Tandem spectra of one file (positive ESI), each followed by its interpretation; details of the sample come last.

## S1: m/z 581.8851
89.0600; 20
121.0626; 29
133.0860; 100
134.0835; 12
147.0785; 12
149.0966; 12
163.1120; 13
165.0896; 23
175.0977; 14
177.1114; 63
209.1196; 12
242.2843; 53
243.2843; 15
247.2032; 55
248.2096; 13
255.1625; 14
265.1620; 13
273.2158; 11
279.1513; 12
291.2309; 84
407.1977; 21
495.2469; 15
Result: Low-mass fragments fit 163.1120 C11H15O+, 133.0860 C6H13O3+, 89.0600 C4H9O2+. Often a marker: 133.0860 (polyethylene glycol unit), 89.0600 (polyethylene glycol unit); isomers are possible. Formula: undetermined. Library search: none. Retention time: 424 s.

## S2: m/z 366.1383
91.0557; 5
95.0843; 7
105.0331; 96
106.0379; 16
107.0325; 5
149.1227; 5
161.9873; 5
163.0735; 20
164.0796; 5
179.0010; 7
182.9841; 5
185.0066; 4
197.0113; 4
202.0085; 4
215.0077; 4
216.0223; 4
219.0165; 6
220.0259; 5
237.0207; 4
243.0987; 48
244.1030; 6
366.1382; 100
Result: Tentative composition C14H24NO10+. Possibly formed in the source. (p = 0.72). Retention time: 428 s.
Annotated peaks: 366.1382 precursor | 105.0331 C7H5O+ | 95.0843 C7H11+

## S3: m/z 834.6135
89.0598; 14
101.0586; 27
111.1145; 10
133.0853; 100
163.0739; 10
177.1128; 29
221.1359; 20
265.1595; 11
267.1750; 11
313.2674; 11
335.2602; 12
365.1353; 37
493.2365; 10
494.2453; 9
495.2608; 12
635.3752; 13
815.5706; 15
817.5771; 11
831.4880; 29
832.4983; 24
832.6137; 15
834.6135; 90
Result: Tentative composition C41H88NO15+. A better scan would help confirm this. Retention time: 434 s.

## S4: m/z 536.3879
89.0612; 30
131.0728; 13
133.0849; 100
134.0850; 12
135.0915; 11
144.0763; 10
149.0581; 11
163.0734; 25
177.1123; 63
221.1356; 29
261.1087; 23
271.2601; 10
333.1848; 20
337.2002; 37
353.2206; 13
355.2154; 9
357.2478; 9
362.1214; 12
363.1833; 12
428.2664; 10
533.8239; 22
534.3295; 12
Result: Low-mass fragments fit 144.0763 C5H10N3O2+, 135.0915 C8H11N2+. Formula: undetermined. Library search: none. Retention time: 438 s.

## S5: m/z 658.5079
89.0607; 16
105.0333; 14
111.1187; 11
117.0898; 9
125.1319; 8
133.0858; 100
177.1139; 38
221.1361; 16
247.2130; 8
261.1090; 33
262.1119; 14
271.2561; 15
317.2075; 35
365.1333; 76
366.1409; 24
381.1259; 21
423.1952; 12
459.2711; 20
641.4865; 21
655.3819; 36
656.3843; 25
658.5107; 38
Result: Ion formula C33H72NO11+; adduct and structure open. Much of the strong signal is not assigned to this ion. Retention time: 438 s.

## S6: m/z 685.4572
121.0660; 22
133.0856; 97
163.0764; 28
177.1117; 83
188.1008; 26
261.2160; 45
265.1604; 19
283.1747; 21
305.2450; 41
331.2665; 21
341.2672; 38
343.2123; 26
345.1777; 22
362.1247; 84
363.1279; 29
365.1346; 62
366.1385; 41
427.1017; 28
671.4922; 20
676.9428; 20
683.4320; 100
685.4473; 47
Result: Low-mass fragments fit 133.0856 C6H13O3+. Often a marker: 133.0856 (polyethylene glycol unit); isomers are possible. Formula: undetermined. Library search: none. Retention time: 431 s.

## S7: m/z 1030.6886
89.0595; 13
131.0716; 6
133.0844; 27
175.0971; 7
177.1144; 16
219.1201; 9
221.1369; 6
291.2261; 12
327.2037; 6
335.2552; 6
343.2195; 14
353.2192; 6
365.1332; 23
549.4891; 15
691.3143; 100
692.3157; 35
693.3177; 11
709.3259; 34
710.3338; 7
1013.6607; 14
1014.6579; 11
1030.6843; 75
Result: Tentative composition C51H100NO19+. Much of the strong signal is not assigned to this ion. Retention time: 428 s.

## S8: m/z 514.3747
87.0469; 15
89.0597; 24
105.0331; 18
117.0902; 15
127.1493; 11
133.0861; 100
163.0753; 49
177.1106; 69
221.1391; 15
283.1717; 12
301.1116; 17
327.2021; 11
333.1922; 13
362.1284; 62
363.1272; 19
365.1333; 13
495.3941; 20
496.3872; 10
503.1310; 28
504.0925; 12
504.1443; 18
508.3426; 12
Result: Low-mass fragments fit 133.0861 C6H13O3+, 89.0597 C4H9O2+. Often a marker: 133.0861 (polyethylene glycol unit), 89.0597 (polyethylene glycol unit); isomers are possible. Formula: undetermined. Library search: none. Retention time: 436 s.

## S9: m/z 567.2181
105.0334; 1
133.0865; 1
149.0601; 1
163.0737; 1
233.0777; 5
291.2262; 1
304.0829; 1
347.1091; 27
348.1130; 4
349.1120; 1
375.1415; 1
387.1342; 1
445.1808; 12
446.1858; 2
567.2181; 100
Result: C29H36NaO10+; most likely C29H36O10 as [M+Na]+. No structure assigned. (p = 0.83). Retention time: 439 s.
Annotated peaks: 567.2181 precursor | 445.1808 C22H30NaO8+ (loss of C7H6O2) | 347.1091 C16H20NaO7+ | 233.0777 C11H14NaO4+ | 133.0865 C6H13O3+

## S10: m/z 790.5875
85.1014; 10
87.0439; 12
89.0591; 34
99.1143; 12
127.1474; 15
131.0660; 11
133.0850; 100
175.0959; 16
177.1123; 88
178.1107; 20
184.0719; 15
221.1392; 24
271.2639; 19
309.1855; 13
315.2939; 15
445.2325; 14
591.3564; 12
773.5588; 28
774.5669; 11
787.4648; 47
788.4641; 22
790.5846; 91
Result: C39H84NO14+; most likely C39H80O14 as [M+NH4]+. No structure assigned. Likely class: Organooxygen compounds. (p = 0.84). Retention time: 436 s.
Chance of each structure for C39H80O14 [M+NH4]+: CCCCCCCCCCCCCOCCOCCOCCOCCOCCOCCOCCOCCOCCOCCOCCOCCOCCO: 0.37 | CC(C)CCCCCCCCCCOCCOCCOCCOCCOCCOCCOCCOCCOCCOCCOCCOCCOCCO: 0.06 | other: 0.57
Annotated peaks: 790.5846 precursor | 773.5588 C39H81O14+ (loss of NH3) | 591.3564 C26H55O14+ (loss of C13H29N) | 309.1855 C21H25O2+ | 184.0719 C9H12O4+• | 177.1123 C8H17O4+ | 175.0959 C8H15O4+ | 133.0850 C6H13O3+ | 127.1474 C9H19+ | 89.0591 C4H9O2+ | 87.0439 C4H7O2+ | 85.1014 C6H13+

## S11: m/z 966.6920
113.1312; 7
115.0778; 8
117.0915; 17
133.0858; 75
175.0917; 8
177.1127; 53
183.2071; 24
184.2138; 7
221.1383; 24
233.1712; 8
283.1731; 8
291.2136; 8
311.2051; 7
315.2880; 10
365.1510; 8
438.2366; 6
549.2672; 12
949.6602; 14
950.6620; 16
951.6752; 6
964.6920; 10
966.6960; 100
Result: Tentative composition C47H100NO18+. (p = 0.57). Retention time: 438 s.
Annotated peaks: 950.6620 C46H96NO18+ (loss of CH4) | 949.6602 C47H97O18+ (loss of NH3) | 365.1510 C26H21O2+ | 315.2880 C19H39O3+ | 311.2051 C14H31O7+ | 283.1731 C12H27O7+ | 221.1383 C10H21O5+ | 133.0858 C6H13O3+ | 117.0915 C6H13O2+ | 113.1312 C8H17+

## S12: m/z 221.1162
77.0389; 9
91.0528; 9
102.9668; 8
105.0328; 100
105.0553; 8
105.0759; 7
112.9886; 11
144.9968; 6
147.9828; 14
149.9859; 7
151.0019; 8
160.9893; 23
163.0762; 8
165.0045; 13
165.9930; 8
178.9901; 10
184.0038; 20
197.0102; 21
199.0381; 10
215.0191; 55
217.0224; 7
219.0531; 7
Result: Ion formula C13H17O3+; adduct and structure open. Much of the strong signal is not assigned to this ion. Retention time: 429 s.

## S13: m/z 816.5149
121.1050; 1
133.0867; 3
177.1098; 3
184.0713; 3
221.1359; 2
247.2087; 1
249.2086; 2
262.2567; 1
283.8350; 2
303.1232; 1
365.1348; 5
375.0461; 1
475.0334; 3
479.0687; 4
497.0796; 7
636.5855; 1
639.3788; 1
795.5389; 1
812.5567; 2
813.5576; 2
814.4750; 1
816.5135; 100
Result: Tentative composition C46H75NO9P+. A better scan would help confirm this. Retention time: 432 s.

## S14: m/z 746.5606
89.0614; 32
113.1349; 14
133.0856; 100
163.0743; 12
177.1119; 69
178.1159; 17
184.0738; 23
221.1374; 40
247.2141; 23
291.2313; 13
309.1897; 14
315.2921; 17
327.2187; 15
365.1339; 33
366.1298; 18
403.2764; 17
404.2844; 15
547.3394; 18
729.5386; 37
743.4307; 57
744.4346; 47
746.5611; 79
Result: Tentative composition C37H80NO13+. A better scan would help confirm this. Retention time: 435 s.

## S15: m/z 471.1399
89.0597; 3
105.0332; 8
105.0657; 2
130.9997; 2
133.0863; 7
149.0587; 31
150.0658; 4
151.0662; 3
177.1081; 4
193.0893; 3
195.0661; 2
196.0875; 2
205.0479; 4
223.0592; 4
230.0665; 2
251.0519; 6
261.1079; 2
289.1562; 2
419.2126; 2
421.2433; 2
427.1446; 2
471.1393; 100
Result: C23H28KO8+; most likely C23H28O8 as [M+K]+. No structure assigned. (p = 0.85). Retention time: 441 s.
Annotated peaks: 471.1393 precursor | 251.0519 C7H16KO7+ | 223.0592 C11H11O5+ | 205.0479 C11H9O4+ | 149.0587 C9H9O2+ | 133.0863 C6H13O3+ | 105.0332 C7H5O+ | 89.0597 C4H9O2+

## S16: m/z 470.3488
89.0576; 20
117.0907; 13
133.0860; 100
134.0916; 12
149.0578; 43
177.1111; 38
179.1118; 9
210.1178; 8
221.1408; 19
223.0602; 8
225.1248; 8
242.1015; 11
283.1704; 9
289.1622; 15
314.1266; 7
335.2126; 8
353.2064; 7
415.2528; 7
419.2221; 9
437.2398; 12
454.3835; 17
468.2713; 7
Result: Low-mass fragments fit 133.0860 C6H13O3+, 117.0907 C6H13O2+. Often a marker: 133.0860 (polyethylene glycol unit); isomers are possible. Formula: undetermined. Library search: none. Retention time: 440 s.

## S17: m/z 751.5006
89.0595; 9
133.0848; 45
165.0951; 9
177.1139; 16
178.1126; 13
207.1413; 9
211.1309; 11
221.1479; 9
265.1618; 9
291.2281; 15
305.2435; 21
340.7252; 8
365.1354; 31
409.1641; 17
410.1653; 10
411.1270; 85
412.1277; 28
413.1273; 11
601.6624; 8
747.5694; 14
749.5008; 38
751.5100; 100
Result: Low-mass fragments fit 89.0595 C4H9O2+. Formula: undetermined. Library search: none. Retention time: 433 s.

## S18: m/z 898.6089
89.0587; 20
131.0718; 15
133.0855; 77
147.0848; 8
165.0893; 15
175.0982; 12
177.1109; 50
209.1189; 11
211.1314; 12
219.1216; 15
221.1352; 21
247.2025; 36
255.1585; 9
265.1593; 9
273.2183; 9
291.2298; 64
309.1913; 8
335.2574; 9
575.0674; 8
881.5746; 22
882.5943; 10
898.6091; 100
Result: [M+NH4]+ of C45H84O16; best candidate, uncertain: CCCCCCCCCc1ccc(OCCOCCOCCOCCOCCOCCOCCOCCOCCOCCOCCOCCOCCOCCOCCO)cc1. A better scan would help confirm this. (p = 0.62). Retention time: 430 s.
Chance of each structure for C45H84O16 [M+NH4]+: CCCCCCCCCc1ccc(OCCOCCOCCOCCOCCOCCOCCOCCOCCOCCOCCOCCOCCOCCOCCO)cc1: 0.62 | other: 0.38
Annotated peaks: 898.6091 precursor | 335.2574 C21H35O3+ | 309.1913 C14H29O7+ | 291.2298 C19H31O2+ | 265.1593 C19H21O+ | 255.1585 C14H23O4+ | 219.1216 C10H19O5+ | 211.1314 C12H19O3+ | 209.1189 C15H15N+• | 177.1109 C8H17O4+ | 175.0982 C11H13NO+• | 133.0855 C6H13O3+ | 89.0587 C4H9O2+

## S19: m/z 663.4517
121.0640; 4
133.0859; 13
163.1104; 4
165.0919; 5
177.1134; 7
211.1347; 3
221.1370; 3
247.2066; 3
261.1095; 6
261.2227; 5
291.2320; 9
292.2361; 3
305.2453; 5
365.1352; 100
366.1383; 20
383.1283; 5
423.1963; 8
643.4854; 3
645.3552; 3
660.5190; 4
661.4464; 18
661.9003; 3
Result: Tentative composition C42H64O4P+. This spectrum alone may not be enough to confirm it. Retention time: 438 s.

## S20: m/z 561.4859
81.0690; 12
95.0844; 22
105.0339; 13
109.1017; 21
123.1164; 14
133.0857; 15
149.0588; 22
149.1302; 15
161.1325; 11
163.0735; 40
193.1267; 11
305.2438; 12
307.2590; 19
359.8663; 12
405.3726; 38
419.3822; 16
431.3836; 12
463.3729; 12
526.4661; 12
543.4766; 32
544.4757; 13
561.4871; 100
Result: Tentative composition C36H65O4+. Retention time: 433 s.

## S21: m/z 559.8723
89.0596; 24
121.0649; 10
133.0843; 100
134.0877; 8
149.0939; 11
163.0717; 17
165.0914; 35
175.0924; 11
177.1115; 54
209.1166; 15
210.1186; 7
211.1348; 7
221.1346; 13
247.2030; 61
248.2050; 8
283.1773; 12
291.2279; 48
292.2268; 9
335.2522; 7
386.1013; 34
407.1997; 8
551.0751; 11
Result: Low-mass fragments fit 165.0914 C10H13O2+, 121.0649 C8H9O+, 89.0596 C4H9O2+. Often a marker: 89.0596 (polyethylene glycol unit); isomers are possible. Formula: undetermined. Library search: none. Retention time: 424 s.

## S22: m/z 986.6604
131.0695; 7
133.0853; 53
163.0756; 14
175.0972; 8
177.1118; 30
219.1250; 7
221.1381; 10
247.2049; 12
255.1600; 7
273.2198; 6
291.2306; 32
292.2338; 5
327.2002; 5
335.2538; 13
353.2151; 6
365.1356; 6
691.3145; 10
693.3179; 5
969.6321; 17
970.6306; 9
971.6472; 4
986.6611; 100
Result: Tentative composition C49H96NO18+. (p = 0.55). Retention time: 427 s.
Chance of each structure for C49H92O18 [M+NH4]+: CCCCCCCCCc1ccc(OCCOCCOCCOCCOCCOCCOCCOCCOCCOCCOCCOCCOCCOCCOCCOCCOCCO)cc1: 0.27 | other: 0.73
Annotated peaks: 986.6611 precursor | 970.6306 C48H92NO18+ (loss of CH4) | 969.6321 C49H93O18+ (loss of NH3) | 365.1356 C22H21O5+ | 353.2151 C16H33O8+ | 327.2002 C14H31O8+ | 291.2306 C19H31O2+ | 273.2198 C19H29O+ | 255.1600 C17H21NO+• | 247.2049 C17H27O+ | 221.1381 C10H21O5+ | 219.1250 C13H17NO2+• | 177.1118 C8H17O4+ | 163.0756 C10H11O2+ | 133.0853 C6H13O3+ | 131.0695 C6H11O3+

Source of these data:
Organism or sample type: Homo sapiens
Mass spectrometer: maXis
Study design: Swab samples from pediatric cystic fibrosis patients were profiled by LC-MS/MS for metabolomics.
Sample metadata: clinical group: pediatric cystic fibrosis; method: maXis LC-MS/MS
Project: Pediatric CF samples
